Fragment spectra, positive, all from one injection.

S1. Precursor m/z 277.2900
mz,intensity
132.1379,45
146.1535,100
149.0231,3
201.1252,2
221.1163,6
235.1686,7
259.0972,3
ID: Unassigned. RT 89.1 min.

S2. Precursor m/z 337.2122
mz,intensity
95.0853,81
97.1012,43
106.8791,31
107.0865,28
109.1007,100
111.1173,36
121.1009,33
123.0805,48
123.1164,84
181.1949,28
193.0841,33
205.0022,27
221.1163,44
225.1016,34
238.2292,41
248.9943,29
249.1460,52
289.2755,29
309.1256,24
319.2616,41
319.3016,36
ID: Formula candidates: C18H29N2O4+ (score 0.10, explains 54%). By mass alone: 123.1164 C9H15+, 121.1009 C9H13+, 111.1173 C8H15+, 109.1007 C8H13+, 107.0865 C8H11+, 97.1012 C7H13+, 95.0853 C7H11+. RT 89.1 min.

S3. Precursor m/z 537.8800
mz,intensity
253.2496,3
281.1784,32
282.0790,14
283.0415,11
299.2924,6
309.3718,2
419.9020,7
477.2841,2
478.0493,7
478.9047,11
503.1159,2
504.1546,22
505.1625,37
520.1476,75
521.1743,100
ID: Reads as inorganic or metal-containing ion. A better scan would help confirm this. Estimated probability 0.78. RT 89.0 min.

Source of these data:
Organism: Homo sapiens
Acquired on: LTQ Orbitrap Velos
Study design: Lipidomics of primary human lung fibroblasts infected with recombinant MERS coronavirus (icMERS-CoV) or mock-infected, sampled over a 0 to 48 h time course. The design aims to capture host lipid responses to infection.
Sample: method: lipidomics LC-MS/MS, HSST3 column, positive mode; time: 12 h; material: primary lung fibroblasts; treatment: icMERS-CoV infection
Data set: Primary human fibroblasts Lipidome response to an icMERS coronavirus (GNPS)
